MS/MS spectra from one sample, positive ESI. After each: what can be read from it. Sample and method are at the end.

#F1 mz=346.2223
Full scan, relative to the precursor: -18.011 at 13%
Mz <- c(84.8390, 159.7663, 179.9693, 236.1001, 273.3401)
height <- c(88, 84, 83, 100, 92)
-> Best ion formula, uncertain: C17H32NO6+. This scan alone may not settle the call. Some main peaks are unassigned, so the spectrum may be mixed. Observed at 14.4 min. Collision energy 30.

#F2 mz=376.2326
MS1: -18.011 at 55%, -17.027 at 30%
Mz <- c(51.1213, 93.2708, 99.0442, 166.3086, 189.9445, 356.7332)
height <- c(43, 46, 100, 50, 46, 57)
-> Best ion formula, uncertain: C18H34NO7+. Some main peaks are unassigned, so the spectrum may be mixed. Observed at 14.4 min. Collision energy 30.

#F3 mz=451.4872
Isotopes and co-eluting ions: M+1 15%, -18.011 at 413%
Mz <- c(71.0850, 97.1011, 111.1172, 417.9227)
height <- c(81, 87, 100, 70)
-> Main product ions: 111.1172 C8H15+, 97.1011 C7H13+. Best ion formula, uncertain: C31H63O+. Observed at 14.4 min. Collision energy 30.

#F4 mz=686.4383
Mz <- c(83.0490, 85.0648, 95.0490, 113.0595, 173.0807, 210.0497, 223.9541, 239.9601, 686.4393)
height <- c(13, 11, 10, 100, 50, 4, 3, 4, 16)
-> By mass alone: 173.0807 C8H13O4+, 113.0595 C6H9O2+, 95.0490 C6H7O+, 85.0648 C5H9O+, 83.0490 C5H7O+. No confident formula. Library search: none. The spectrum may be mixed. Observed at 14.4 min. Collision energy 30.

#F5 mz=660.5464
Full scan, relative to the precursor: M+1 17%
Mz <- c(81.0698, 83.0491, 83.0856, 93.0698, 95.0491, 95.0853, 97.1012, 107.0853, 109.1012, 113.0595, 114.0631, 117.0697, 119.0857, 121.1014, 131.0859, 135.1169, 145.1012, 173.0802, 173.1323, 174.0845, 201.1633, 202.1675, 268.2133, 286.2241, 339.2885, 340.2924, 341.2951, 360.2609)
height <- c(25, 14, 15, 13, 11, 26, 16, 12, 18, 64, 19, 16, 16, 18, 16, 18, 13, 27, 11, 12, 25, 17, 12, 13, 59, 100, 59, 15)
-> Best ion formula, uncertain: C41H72NO5+. The selected precursor is its M+2 isotope peak. Observed at 14.4 min. Collision energy 30.

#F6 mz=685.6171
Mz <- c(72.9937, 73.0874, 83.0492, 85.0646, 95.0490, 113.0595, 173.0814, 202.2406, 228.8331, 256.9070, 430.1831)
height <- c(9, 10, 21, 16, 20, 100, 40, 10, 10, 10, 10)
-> Best ion formula, uncertain: C41H82NO6+. The selected precursor is its M+1 isotope peak. Observed at 14.4 min. Collision energy 30.

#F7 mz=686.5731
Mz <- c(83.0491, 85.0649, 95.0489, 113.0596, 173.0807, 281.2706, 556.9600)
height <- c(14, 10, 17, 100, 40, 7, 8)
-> By mass alone: 173.0807 C8H13O4+, 113.0596 C6H9O2+, 95.0489 C6H7O+, 85.0649 C5H9O+, 83.0491 C5H7O+. Ranked ion formulas (unconfirmed): C43H76NO5+ (91% of fragment height). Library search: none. The spectrum may be mixed. Observed at 14.4 min. Collision energy 30.

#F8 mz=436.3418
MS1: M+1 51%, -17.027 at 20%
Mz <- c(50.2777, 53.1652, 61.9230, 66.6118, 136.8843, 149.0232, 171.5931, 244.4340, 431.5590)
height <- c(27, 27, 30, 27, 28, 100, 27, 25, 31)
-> Best ion formula, uncertain: C26H46NO4+. Some main peaks are unassigned, so the spectrum may be mixed. Observed at 14.4 min. Collision energy 30.

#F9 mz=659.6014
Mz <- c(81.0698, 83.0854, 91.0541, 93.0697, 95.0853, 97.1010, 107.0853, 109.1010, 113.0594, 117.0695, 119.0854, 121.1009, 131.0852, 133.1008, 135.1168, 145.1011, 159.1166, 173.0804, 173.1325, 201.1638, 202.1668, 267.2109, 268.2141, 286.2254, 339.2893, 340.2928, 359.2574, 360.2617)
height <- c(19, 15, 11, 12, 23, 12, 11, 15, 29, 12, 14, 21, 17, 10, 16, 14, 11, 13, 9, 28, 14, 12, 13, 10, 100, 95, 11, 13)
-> By mass alone: 131.0852 C10H11+, 121.1009 C9H13+, 113.0594 C6H9O2+, 95.0853 C7H11+, 81.0698 C6H9+. No confident formula. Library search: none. The spectrum may be mixed. Observed at 14.4 min. Collision energy 30.

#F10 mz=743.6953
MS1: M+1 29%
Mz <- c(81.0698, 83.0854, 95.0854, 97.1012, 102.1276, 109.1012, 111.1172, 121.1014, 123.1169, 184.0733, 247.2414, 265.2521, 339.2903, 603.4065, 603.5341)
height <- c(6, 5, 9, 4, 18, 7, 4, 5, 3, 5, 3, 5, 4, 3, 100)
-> By mass alone: 109.1012 C8H13+, 102.1276 C6H16N+, 95.0854 C7H11+, 81.0698 C6H9+. No confident formula. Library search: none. Observed at 14.4 min. Collision energy 30.

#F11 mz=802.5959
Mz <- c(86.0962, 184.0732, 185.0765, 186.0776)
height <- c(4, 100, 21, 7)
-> C44H85NO9P+; most likely C44H84NO9P as [M+H]+. No structure assigned. Likely class: Glycerophospholipids. The spectrum may be mixed. Observed at 14.4 min. Collision energy 30.

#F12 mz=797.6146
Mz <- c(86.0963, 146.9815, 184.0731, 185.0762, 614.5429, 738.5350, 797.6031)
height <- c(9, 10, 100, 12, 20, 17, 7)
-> Ion formula C43H87N2NaO7P+; adduct and structure open. This scan alone may not settle the call. Observed at 14.4 min. Collision energy 30.

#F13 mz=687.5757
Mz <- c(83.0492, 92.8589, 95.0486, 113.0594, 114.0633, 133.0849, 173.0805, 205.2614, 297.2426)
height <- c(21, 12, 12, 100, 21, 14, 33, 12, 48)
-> Ranked ion formulas (unconfirmed): C40H79O8+ (67% of fragment height). If right, neutral C40H78O8, [M+H]+. Under C40H79O8+: assigned ions: 297.2426 C18H33O3+, 173.0805 C8H13O4+, 113.0594 C6H9O2+. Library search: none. The spectrum may be mixed. Observed at 14.4 min. Collision energy 30.

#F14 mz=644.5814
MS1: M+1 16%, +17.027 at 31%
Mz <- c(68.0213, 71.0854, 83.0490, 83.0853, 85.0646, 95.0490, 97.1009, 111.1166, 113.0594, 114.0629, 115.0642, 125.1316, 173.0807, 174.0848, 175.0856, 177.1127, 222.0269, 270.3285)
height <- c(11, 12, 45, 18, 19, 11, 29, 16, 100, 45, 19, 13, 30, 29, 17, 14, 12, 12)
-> By mass alone: 173.0807 C8H13O4+, 113.0594 C6H9O2+, 97.1009 C7H13+, 85.0646 C5H9O+, 83.0490 C5H7O+. No confident formula. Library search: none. Observed at 14.3 min. Collision energy 30.

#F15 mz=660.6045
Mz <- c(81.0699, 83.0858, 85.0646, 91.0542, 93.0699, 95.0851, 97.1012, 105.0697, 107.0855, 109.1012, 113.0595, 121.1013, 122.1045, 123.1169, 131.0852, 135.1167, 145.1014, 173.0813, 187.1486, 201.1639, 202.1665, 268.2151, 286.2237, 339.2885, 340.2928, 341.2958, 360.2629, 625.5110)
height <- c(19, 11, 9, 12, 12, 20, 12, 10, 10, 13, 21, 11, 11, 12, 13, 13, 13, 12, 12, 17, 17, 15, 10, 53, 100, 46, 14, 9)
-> By mass alone: 135.1167 C10H15+, 113.0595 C6H9O2+, 109.1012 C8H13+, 95.0851 C7H11+, 81.0699 C6H9+. No confident formula. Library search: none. The spectrum may be mixed. Observed at 14.4 min. Collision energy 30.

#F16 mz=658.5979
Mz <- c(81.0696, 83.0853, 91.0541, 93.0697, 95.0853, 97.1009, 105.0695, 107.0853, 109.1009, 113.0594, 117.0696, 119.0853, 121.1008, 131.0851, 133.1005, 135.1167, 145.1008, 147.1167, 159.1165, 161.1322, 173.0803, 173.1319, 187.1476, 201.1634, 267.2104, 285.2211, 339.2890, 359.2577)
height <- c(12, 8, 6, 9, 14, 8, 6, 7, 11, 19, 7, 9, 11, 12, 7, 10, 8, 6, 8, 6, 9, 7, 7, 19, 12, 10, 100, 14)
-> Ranked ion formulas (unconfirmed): C39H80NO6+ (100% of fragment height). If right, neutral C39H76O6, [M+NH4]+. Under C39H80NO6+: fragments: 339.2890 C21H39O3+, 267.2104 C20H27+, 201.1634 C15H21+, 113.0594 C6H9O2+, 95.0853 C7H11+, 81.0696 C6H9+. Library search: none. The spectrum may be mixed. Observed at 14.4 min. Collision energy 30.

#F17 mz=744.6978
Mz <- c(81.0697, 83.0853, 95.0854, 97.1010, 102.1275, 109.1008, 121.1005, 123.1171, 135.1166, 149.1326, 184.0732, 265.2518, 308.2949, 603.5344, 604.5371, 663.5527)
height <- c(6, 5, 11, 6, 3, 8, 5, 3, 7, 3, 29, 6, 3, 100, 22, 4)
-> By mass alone: 135.1166 C10H15+, 109.1008 C8H13+, 97.1010 C7H13+, 95.0854 C7H11+, 81.0697 C6H9+. No confident formula. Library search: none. The spectrum may be mixed. Observed at 14.4 min. Collision energy 30.

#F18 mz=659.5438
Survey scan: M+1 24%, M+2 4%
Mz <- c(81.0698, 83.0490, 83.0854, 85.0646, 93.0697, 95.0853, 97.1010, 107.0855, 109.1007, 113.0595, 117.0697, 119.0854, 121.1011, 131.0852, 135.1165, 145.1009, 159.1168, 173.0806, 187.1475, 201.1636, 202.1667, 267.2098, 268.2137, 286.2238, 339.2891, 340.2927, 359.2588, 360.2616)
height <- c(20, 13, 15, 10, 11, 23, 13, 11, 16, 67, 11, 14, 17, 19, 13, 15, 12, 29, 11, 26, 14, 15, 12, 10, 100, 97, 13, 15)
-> Best ion formula, uncertain: C41H72NO5+. Observed at 14.4 min. Collision energy 30.

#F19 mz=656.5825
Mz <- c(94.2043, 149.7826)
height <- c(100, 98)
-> Best ion formula, uncertain: C39H78NO6+. This scan alone may not settle the call. Some main peaks are unassigned, so the spectrum may be mixed. Observed at 14.4 min. Collision energy 30.

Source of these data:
Species: Caenorhabditis elegans
Mass spectrometer: Thermo Orbitrap ID-X Tribrid
Material: whole worms (day 1 adults)
Time: day 1 adult
Method: positive mode lipidomics, C18
Genotype: wild type
Medium: NGM plates with OP50, 51 mM NaCl
Sample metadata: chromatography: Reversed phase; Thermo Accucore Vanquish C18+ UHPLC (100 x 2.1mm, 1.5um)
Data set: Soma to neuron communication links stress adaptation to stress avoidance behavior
